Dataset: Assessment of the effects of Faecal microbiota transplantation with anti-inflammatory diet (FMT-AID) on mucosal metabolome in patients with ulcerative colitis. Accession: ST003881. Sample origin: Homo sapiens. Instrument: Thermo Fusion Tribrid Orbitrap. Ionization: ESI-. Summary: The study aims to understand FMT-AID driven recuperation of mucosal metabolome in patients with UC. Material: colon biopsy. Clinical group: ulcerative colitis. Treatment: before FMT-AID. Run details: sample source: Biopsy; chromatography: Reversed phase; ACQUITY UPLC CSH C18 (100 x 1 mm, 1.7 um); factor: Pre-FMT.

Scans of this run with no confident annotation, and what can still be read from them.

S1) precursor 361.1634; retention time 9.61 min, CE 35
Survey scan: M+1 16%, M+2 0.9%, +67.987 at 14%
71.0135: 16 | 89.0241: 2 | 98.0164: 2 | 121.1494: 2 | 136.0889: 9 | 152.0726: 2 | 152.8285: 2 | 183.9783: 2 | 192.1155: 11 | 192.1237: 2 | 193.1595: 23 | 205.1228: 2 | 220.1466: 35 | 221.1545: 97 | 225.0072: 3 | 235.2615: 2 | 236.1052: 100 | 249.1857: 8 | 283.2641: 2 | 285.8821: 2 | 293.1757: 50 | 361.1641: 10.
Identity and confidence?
Tentatively CC(C)(C)C1=CC(O)(CCC(=O)O)C=C(C(C)(C)C)C1=O (C17H26O4, [M-H+HCOONa]-). Another ion of the same compound would help confirm this.
Annotated peaks: m/z 361.1641 C18H26NaO6- precursor; m/z 293.1757 C17H25O4-; m/z 249.1857 C16H25O2-; m/z 236.1052 C13H16O4-•; m/z 221.1545 C14H21O2-; m/z 220.1466 C14H20O2-•; m/z 193.1595 C13H21O-; m/z 192.1155 C12H16O2-•; m/z 71.0135 C3H3O2-

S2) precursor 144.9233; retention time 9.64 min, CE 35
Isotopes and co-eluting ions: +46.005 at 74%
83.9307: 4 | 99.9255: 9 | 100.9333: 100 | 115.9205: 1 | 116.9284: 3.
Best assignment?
Reads as inorganic or metal-containing ion.

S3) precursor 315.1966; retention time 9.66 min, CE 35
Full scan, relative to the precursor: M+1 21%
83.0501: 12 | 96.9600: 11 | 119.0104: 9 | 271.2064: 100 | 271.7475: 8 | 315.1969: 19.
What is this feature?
Ion C20H27O3-, likely [M-H]- of C20H28O3; structure open. Likely class: Prenol lipids.
Candidates for C20H28O3 [M-H]-, with the chance of each: 5,6-epoxyretinoate, CC(C=CC12OC1(C)CCCC2(C)C)=CC=CC(C)=CC(=O)O 0.34; hydroxyretinoate, CC(C=CC1=C(C)C(O)CCC1(C)C)=CC=CC(C)=CC(=O)O 0.07; something else 0.59
Annotated peaks: m/z 315.1969 C20H27O3- precursor; m/z 271.2064 C19H27O-; m/z 83.0501 C5H7O-

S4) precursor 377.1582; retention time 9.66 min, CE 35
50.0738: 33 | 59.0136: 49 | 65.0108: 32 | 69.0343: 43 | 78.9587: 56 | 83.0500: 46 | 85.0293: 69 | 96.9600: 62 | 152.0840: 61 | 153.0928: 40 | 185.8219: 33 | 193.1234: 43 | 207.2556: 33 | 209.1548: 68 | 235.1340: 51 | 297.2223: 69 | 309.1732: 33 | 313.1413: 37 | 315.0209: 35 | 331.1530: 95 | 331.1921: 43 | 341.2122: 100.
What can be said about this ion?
Composition C18H26NaO7-; not identified further. Another ion of the same compound would help confirm this. The spectrum may be mixed.

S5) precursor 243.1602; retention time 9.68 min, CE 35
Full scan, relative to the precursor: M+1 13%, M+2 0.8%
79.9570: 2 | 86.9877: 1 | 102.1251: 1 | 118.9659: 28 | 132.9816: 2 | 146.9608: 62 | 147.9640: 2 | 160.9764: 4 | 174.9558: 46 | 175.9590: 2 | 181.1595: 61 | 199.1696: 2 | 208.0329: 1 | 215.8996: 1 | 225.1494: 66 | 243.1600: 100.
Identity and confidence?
[M-H]- of C13H24O4; probably Brassylic acid, O=C(O)CCCCCCCCCCCC(=O)O or a near isomer.

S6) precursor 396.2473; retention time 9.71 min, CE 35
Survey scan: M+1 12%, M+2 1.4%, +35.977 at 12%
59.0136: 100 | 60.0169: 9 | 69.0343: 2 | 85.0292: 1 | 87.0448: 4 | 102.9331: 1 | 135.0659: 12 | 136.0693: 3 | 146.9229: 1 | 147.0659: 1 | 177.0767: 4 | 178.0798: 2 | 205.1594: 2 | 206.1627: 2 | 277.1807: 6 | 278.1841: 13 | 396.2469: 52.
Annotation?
Tentatively CC(C)(C)c1cc(CCC(=O)OCC(CO)(CO)CO)cc(C(C)(C)C)c1O (C22H36O6, [M-H]-). The selected precursor is its M+1 isotope peak.

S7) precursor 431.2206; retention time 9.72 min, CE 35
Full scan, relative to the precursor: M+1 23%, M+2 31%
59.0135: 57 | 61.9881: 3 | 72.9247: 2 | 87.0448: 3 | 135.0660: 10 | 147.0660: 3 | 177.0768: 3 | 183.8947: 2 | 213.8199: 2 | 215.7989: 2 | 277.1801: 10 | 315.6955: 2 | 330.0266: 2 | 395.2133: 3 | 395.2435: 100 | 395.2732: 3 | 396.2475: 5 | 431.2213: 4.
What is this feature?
Tentatively CC(C)(C)c1cc(CCC(=O)OCC(CO)(CO)CO)cc(C(C)(C)C)c1O (C22H36O6, [M+Cl]-).
Candidates for C22H36O6 [M+Cl]-, with the chance of each: CC(C)(C)c1cc(CCC(=O)OCC(CO)(CO)CO)cc(C(C)(C)C)c1O 0.60; CCCCc1cc(CCC(=O)OCC(CO)(CO)CO)cc(CCCC)c1O 0.06; something else 0.34
Annotated peaks: m/z 431.2213 C22H36ClO6- precursor; m/z 395.2435 C22H35O6-; m/z 277.1801 C17H25O3-; m/z 135.0660 C5H11O4-; m/z 59.0135 C2H3O2-

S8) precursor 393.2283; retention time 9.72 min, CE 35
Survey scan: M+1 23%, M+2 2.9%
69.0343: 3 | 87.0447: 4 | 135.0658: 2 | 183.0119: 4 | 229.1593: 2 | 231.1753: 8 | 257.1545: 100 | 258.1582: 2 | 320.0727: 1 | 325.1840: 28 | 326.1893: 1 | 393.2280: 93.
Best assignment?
Ion C22H33O6-, likely [M-H]- of C22H34O6; structure open.
Candidates for C22H34O6 [M-H]-, with the chance of each: CC(C)(C)c1cc(C=CC(=O)OCC(CO)(CO)CO)cc(C(C)(C)C)c1O (in silico) 0.20; something else 0.80
Annotated peaks: m/z 393.2280 C22H33O6- precursor; m/z 257.1545 C17H21O2-; m/z 231.1753 C16H23O-

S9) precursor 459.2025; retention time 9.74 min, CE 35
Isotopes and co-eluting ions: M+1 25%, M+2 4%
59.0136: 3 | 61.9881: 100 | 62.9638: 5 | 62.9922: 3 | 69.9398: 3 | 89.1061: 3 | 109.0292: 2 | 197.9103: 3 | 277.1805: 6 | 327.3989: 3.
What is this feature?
Tentative composition C25H31O8-. This scan alone may not settle the call. Much of the strong signal is not assigned to this ion.

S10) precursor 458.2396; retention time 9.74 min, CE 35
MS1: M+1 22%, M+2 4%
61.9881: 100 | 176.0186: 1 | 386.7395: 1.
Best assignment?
Tentative composition C22H36NO9-.

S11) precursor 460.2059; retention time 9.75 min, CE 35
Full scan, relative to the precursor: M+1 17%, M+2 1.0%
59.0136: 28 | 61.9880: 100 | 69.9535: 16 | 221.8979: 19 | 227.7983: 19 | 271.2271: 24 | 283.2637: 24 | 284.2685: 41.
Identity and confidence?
Tentative composition C25H31O8-. The selected precursor is its M+1 isotope peak.

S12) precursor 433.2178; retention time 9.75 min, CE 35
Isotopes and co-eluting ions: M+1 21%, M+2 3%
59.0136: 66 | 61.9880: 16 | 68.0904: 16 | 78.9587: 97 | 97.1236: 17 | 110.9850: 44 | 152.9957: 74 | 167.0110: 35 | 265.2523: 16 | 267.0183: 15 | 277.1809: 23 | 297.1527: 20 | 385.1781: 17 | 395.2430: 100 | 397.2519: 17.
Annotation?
Tentative composition C22H36ClO6-. The selected precursor is its M+2 isotope peak.

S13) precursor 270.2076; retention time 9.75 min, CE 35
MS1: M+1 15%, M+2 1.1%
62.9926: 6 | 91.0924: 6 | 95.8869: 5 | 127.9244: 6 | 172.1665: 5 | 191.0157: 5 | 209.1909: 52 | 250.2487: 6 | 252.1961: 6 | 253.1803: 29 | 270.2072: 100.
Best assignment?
Tentative composition C15H28NO3-. This scan alone may not settle the call.
Annotated peaks: m/z 270.2072 C15H28NO3- precursor; m/z 253.1803 C15H25O3-; m/z 252.1961 C15H26NO2-; m/z 209.1909 C14H25O-

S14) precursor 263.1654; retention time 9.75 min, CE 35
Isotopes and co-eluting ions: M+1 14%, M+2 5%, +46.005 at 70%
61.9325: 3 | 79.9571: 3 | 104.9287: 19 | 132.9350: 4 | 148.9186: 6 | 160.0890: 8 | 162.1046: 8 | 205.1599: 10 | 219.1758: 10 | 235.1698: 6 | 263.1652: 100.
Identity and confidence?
Ion C16H23O3-, likely [M-H]- of C16H24O3; structure open.
Candidates for C16H24O3 [M-H]-, with the chance of each: 2-(3,5-ditert-butyl-4-hydroxyphenyl)acetic acid, CC(C)(C)c1cc(CC(=O)O)cc(C(C)(C)C)c1O 0.19; (3,5-ditert-butylphenyl)methyl hydrogen carbonate, CC(C)(C)c1cc(COC(=O)O)cc(C(C)(C)C)c1 0.03; something else 0.78
Annotated peaks: m/z 263.1652 C16H23O3- precursor; m/z 235.1698 C15H23O2-; m/z 219.1758 C15H23O-; m/z 205.1599 C14H21O-; m/z 162.1046 C11H14O-•; m/z 160.0890 C11H12O-•

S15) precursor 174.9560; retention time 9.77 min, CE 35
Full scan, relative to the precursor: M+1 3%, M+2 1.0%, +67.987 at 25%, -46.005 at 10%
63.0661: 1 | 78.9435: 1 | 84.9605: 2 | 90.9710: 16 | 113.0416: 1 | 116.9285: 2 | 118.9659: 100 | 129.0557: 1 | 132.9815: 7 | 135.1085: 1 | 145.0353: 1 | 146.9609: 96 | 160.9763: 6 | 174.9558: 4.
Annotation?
Likely calcium adduct ion: CaC3H3O6-.

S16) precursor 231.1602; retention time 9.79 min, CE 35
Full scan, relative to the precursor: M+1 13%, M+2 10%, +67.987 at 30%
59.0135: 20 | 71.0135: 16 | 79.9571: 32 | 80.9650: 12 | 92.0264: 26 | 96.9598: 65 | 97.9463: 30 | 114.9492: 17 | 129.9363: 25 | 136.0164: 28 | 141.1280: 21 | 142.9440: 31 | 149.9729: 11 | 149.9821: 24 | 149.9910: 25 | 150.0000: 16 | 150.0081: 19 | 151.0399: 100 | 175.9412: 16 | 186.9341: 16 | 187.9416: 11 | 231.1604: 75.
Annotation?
Tentative composition C12H23O4-. This scan alone may not settle the call. Much of the strong signal is not assigned to this ion.

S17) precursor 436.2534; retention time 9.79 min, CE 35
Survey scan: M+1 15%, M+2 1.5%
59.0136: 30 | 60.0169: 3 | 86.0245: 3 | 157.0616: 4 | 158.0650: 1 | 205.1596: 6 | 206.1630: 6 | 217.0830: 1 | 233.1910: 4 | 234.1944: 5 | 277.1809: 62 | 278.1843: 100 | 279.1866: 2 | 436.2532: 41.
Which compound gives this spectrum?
Ion C23H35N2O6-, likely [M-H]- of C23H36N2O6; structure open. The selected precursor is its M+1 isotope peak.

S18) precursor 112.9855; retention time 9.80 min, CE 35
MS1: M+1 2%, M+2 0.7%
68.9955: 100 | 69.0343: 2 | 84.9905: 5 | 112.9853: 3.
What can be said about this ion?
Likely Trifluoroacetic acid, O=C(O)C(F)(F)F (C2HF3O2, [M-H]-). Likely class: Carboxylic acids and derivatives.
Candidates for C2HF3O2 [M-H]-, with the chance of each: Trifluoroacetic acid, O=C(O)C(F)(F)F 0.81; something else 0.19
Annotated peaks: m/z 112.9853 C2F3O2- precursor; m/z 84.9905 CF3O-; m/z 68.9955 CF3-

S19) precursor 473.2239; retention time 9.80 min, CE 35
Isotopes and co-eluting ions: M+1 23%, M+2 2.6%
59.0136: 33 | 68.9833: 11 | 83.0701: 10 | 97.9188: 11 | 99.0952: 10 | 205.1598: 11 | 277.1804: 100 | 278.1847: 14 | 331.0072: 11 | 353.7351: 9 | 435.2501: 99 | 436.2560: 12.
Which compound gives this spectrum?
Ion C23H36ClN2O6-, likely [M+Cl]- of C23H36N2O6; structure open. Likely class: Carboxylic acids and derivatives. The selected precursor is its M+2 isotope peak.

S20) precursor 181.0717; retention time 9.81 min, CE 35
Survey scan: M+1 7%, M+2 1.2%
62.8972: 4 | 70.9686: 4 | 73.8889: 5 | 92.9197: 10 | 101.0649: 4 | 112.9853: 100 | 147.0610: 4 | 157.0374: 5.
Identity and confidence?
Tentative composition C6H13O6-. Much of the strong signal is not assigned to this ion.

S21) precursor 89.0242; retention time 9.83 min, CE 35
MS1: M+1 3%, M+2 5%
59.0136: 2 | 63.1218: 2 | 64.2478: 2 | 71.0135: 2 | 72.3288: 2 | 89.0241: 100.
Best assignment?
Tentatively Glyceraldehyde, O=CC(O)CO or a related isomer (C3H6O3, [M-H]-).

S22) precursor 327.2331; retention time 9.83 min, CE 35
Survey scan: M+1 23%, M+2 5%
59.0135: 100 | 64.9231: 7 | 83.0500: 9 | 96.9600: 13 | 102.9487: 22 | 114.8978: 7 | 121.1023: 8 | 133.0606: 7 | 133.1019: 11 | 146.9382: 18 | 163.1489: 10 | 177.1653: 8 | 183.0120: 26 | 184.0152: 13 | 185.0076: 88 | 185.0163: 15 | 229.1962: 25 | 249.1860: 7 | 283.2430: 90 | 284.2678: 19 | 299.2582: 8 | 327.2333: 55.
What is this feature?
Ion C22H31O2-, likely [M-H]- of C22H32O2; structure open. Likely class: Fatty Acyls.
Annotated peaks: m/z 327.2333 C22H31O2- precursor; m/z 283.2430 C21H31-; m/z 249.1860 C16H25O2-; m/z 229.1962 C17H25-; m/z 177.1653 C13H21-; m/z 163.1489 C12H19-; m/z 133.1019 C10H13-; m/z 121.1023 C9H13-; m/z 83.0500 C5H7O-; m/z 59.0135 C2H3O2-
